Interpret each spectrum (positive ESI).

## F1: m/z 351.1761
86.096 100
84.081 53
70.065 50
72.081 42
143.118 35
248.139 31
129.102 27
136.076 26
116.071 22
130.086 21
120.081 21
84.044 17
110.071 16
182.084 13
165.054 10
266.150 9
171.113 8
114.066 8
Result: Ion formula probably C14H27N2O8+. The call may need more than this one scan. Eluted at 2.0 min.
Annotated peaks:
m/z 171.113 C8H15N2O2+
m/z 165.054 C9H9O3+
m/z 143.118 C7H15N2O+
m/z 136.076 C8H10NO+
m/z 130.086 C6H12NO2+
m/z 129.102 C6H13N2O+
m/z 120.081 C8H10N+
m/z 116.071 C5H10NO2+
m/z 86.096 C5H12N+
m/z 84.081 C5H10N+
m/z 84.044 C4H6NO+
m/z 72.081 C4H10N+
m/z 70.065 C4H8N+

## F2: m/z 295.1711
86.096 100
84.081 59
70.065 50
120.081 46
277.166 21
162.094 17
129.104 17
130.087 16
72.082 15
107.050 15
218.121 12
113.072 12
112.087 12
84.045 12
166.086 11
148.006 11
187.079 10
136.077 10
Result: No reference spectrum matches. No confident formula. By mass alone: 107.050 C7H7O+, 86.096 C5H12N+, 84.081 C5H10N+, 84.045 C4H6NO+, 72.082 C4H10N+, 70.065 C4H8N+. Eluted at 0.9 min.

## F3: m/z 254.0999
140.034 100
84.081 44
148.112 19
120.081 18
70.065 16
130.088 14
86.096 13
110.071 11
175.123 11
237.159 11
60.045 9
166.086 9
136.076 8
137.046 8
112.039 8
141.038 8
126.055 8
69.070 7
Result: Ion C12H16NO5+, likely [M+H]+ of C12H15NO5; structure open. Eluted at 0.7 min.
Annotated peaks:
m/z 166.086 C9H12NO2+ (C3H4O3 lost)
m/z 148.112 C10H14N+
m/z 140.034 C6H6NO3+
m/z 137.046 C4H9O5+
m/z 136.076 C8H10NO+
m/z 126.055 C6H8NO2+
m/z 120.081 C8H10N+
m/z 112.039 C5H6NO2+
m/z 86.096 C5H12N+
m/z 84.081 C5H10N+
m/z 70.065 C4H8N+
m/z 69.070 C5H9+
m/z 60.045 C2H6NO+

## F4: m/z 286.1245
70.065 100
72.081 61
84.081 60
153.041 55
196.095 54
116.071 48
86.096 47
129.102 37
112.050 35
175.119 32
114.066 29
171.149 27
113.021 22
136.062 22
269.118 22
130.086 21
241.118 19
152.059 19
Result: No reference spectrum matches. No confident formula. By mass alone: 116.071 C5H10NO2+, 86.096 C5H12N+, 84.081 C5H10N+, 72.081 C4H10N+, 70.065 C4H8N+. Eluted at 0.5 min.

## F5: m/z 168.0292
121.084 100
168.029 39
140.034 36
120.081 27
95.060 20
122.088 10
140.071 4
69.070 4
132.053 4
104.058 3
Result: Composition C7H6NO4+; not identified further. Some main peaks are unassigned, so the spectrum may be mixed. Eluted at 0.6 min.

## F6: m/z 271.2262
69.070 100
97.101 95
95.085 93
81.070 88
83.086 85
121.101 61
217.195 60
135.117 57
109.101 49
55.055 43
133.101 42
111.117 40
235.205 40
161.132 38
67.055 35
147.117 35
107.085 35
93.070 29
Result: Composition C16H31O3+; not identified further. Class: Fatty Acyls. Eluted at 4.0 min.
Annotated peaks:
m/z 235.205 C16H27O+ (2 H2O lost)
m/z 217.195 C16H25+ (3 H2O lost)
m/z 147.117 C11H15+
m/z 135.117 C10H15+
m/z 133.101 C10H13+
m/z 121.101 C9H13+
m/z 111.117 C8H15+
m/z 109.101 C8H13+
m/z 107.085 C8H11+
m/z 97.101 C7H13+
m/z 95.085 C7H11+
m/z 93.070 C7H9+
m/z 83.086 C6H11+
m/z 81.070 C6H9+
m/z 69.070 C5H9+
m/z 67.055 C5H7+
m/z 55.055 C4H7+

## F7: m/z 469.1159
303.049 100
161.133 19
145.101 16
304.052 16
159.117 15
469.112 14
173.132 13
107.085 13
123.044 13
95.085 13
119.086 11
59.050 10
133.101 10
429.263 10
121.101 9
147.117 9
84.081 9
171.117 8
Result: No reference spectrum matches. Ranked ion formulas (unconfirmed): C24H21O10+ 0.08. By mass alone: 171.117 C13H15+, 161.133 C12H17+, 159.117 C12H15+, 147.117 C11H15+, 145.101 C11H13+, 133.101 C10H13+, 121.101 C9H13+, 119.086 C9H11+, 107.085 C8H11+, 95.085 C7H11+, 84.081 C5H10N+, 59.050 C3H7O+. Eluted at 3.6 min.

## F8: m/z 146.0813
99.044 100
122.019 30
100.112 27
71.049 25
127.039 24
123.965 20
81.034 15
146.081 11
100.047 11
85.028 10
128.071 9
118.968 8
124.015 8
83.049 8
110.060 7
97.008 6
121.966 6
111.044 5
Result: Ion formula probably C6H12NO3+. Eluted at 9.0 min.
Annotated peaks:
m/z 146.081 precursor
m/z 128.071 C6H10NO2+ (H2O lost)
m/z 111.044 C6H7O2+ (H2O + NH3 lost)
m/z 110.060 C6H8NO+ (2 H2O lost)
m/z 99.044 C5H7O2+ (CH5NO lost)
m/z 85.028 C4H5O2+ (C2H7NO lost)
m/z 83.049 C5H7O+ (CH5NO2 lost)
m/z 81.034 C5H5O+ (CH7NO2 lost)
m/z 71.049 C4H7O+ (C2H5NO2 lost)

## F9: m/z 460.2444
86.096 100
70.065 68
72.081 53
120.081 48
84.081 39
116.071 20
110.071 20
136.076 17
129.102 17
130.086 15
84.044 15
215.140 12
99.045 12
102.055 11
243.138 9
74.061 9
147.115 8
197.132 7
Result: Ion formula probably C24H34N3O6+. Another ion of the same compound would help confirm this. Eluted at 2.3 min.
Annotated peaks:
m/z 243.138 C16H19O2+
m/z 215.140 C10H19N2O3+
m/z 197.132 C15H17+
m/z 136.076 C8H10NO+
m/z 130.086 C6H12NO2+
m/z 129.102 C6H13N2O+
m/z 120.081 C8H10N+
m/z 116.071 C5H10NO2+
m/z 110.071 C5H8N3+
m/z 102.055 C4H8NO2+
m/z 99.045 C5H7O2+
m/z 86.096 C5H12N+
m/z 84.081 C5H10N+
m/z 84.044 C4H6NO+
m/z 74.061 C3H8NO+
m/z 72.081 C4H10N+
m/z 70.065 C4H8N+

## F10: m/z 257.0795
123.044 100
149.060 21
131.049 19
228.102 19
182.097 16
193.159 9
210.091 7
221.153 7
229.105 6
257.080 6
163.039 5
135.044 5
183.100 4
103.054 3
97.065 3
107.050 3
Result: Ion formula probably C15H13O4+. Eluted at 3.3 min.
Chance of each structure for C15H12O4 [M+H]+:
0.15 Demethyl medicarpin, Oc1ccc2c(c1)OC1c3ccc(O)cc3OCC21
0.04 Dihydrodaidzein, O=C1c2ccc(O)cc2OCC1c1ccc(O)cc1
0.04 4-(4-hydroxy-3,4-dihydro-2H-chromen-3-yl)benzene-1,3-diol, Oc1ccc(C2COC3=C=C=CC=C3C2O)c(O)c1
0.77 none of these
Annotated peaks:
m/z 257.080 precursor
m/z 163.039 C9H7O3+ (C6H6O lost)
m/z 149.060 C9H9O2+
m/z 135.044 C8H7O2+
m/z 131.049 C9H7O+
m/z 123.044 C7H7O2+

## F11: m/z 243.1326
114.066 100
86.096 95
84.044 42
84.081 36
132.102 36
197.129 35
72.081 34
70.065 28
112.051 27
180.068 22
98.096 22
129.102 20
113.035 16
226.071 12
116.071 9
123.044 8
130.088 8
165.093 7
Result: Ion formula probably C11H19N2O4+. Class: Carboxylic acids and derivatives. Eluted at 0.8 min.
Chance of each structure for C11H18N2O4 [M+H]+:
0.14 Pyroglutamylleucine, CC(C)CC(NC(=O)C1CCC(=O)N1)C(=O)O
0.03 PyroglutamylIsoleucine, CCC(C)C(NC(=O)C1CCC(=O)N1)C(=O)O
0.83 none of these
Annotated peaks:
m/z 197.129 C10H17N2O2+ (CH2O2 lost)
m/z 132.102 C6H14NO2+
m/z 129.102 C6H13N2O+
m/z 123.044 C7H7O2+
m/z 113.035 C4H5N2O2+
m/z 98.096 C6H12N+
m/z 86.096 C5H12N+
m/z 84.081 C5H10N+
m/z 84.044 C4H6NO+
m/z 72.081 C4H10N+
m/z 70.065 C4H8N+

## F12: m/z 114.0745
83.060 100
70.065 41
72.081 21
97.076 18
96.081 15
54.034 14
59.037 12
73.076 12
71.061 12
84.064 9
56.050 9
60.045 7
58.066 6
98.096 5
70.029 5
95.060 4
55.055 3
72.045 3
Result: Ion formula probably C5H9N2O+. The selected precursor is its M+1 isotope peak. Eluted at 6.0 min.

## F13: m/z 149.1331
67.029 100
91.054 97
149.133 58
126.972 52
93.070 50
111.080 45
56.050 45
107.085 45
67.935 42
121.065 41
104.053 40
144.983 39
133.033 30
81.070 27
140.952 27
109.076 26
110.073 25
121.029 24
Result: Composition C11H17+; not identified further. This scan alone may not settle the call. Some main peaks are unassigned, so the spectrum may be mixed. Eluted at 5.5 min.

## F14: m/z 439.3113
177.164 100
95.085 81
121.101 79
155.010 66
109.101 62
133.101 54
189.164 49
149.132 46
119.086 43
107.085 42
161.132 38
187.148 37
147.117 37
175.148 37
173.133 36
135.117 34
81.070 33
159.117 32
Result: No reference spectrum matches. Ranked ion formulas (unconfirmed): C31H39N2+ 0.24. By mass alone: 173.133 C13H17+, 161.132 C12H17+, 159.117 C12H15+, 149.132 C11H17+, 147.117 C11H15+, 135.117 C10H15+, 133.101 C10H13+, 121.101 C9H13+, 119.086 C9H11+, 109.101 C8H13+, 107.085 C8H11+, 95.085 C7H11+, 81.070 C6H9+. Eluted at 5.3 min.

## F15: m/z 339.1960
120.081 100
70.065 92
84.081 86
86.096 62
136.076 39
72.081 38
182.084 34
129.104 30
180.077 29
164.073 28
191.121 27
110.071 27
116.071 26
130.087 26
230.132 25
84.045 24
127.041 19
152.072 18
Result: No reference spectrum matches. No confident formula. By mass alone: 120.081 C8H10N+, 116.071 C5H10NO2+, 86.096 C5H12N+, 84.081 C5H10N+, 84.045 C4H6NO+, 72.081 C4H10N+, 70.065 C4H8N+. Eluted at 1.5 min.

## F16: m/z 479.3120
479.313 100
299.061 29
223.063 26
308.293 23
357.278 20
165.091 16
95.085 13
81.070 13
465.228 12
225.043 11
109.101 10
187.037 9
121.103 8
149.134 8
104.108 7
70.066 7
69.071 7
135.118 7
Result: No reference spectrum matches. No confident formula. By mass alone: 109.101 C8H13+, 104.108 C5H14NO+, 95.085 C7H11+, 81.070 C6H9+, 70.066 C4H8N+, 69.071 C5H9+. Eluted at 5.6 min.

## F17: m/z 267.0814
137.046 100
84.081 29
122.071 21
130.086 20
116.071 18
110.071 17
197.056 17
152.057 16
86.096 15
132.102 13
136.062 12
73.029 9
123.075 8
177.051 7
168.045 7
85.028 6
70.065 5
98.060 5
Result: Ion formula probably C8H15N2O8+. Another ion of the same compound would help confirm this. Eluted at 0.4 min.
Annotated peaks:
m/z 177.051 C5H9N2O5+ (C3H6O3 lost)
m/z 132.102 C6H14NO2+
m/z 130.086 C6H12NO2+
m/z 116.071 C5H10NO2+
m/z 98.060 C5H8NO+
m/z 86.096 C5H12N+
m/z 85.028 C4H5O2+
m/z 84.081 C5H10N+
m/z 73.029 C3H5O2+
m/z 70.065 C4H8N+

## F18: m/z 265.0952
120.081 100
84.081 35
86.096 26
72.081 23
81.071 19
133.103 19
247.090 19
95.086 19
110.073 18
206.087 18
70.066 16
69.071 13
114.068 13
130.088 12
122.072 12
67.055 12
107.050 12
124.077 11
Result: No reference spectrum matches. No confident formula. Mass differences fit C2H8NO4P to 124.077. By mass alone: 120.081 C8H10N+, 107.050 C7H7O+, 95.086 C7H11+, 86.096 C5H12N+, 84.081 C5H10N+, 81.071 C6H9+, 72.081 C4H10N+, 70.066 C4H8N+, 69.071 C5H9+, 67.055 C5H7+. Eluted at 2.7 min.

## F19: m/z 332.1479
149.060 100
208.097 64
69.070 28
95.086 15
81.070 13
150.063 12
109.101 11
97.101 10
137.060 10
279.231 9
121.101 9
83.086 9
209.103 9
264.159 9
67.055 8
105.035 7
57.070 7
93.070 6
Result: Ion C18H22NO5+, likely [M+H]+ of C18H21NO5; structure open. Eluted at 5.1 min.
Chance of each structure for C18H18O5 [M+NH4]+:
0.07 Diethylene glycol dibenzoate, O=C(OCCOCCOC(=O)c1ccccc1)c1ccccc1
0.04 COc1ccc2c(c1)OC1c3cc(OC)c(OC)cc3OCC21
0.89 none of these
Annotated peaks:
m/z 208.097 C11H14NO3+
m/z 149.060 C9H9O2+
m/z 137.060 C8H9O2+
m/z 121.101 C9H13+
m/z 109.101 C8H13+
m/z 105.035 C7H5O+
m/z 97.101 C7H13+
m/z 95.086 C7H11+
m/z 93.070 C7H9+
m/z 83.086 C6H11+
m/z 81.070 C6H9+
m/z 69.070 C5H9+
m/z 67.055 C5H7+
m/z 57.070 C4H9+

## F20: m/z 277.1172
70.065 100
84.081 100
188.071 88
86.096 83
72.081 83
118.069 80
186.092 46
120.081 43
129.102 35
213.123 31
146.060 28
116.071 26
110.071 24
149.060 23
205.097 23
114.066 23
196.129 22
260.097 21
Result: Ion C14H17N2O4+, likely [M+H]+ of C14H16N2O4; structure open. Eluted at 1.8 min.
Annotated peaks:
m/z 205.097 C11H13N2O2+ (C3H4O2 lost)
m/z 188.071 C11H10NO2+ (C3H7NO2 lost)
m/z 186.092 C12H12NO+ (C2H5NO3 lost)
m/z 149.060 C9H9O2+
m/z 146.060 C9H8NO+
m/z 129.102 C6H13N2O+
m/z 120.081 C8H10N+
m/z 116.071 C5H10NO2+
m/z 86.096 C5H12N+
m/z 84.081 C5H10N+
m/z 72.081 C4H10N+
m/z 70.065 C4H8N+

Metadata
Organism: Mus musculus
Acquired on: Q-Exactive
Preparation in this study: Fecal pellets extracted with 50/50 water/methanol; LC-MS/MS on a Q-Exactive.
Extract: 50/50 water/methanol
Setting: In chamber
Cage: 9
Genotype: LDLR knockout
Latitude and longitude as deposited: 32.84 N, 117.26 W
Medium: high-fat diet
Dose: 4 weeks
Material: feces
Treatment: intermittent hypoxia (IHH)
Time: collection 1
Project: Mouse Fecal Metabolites
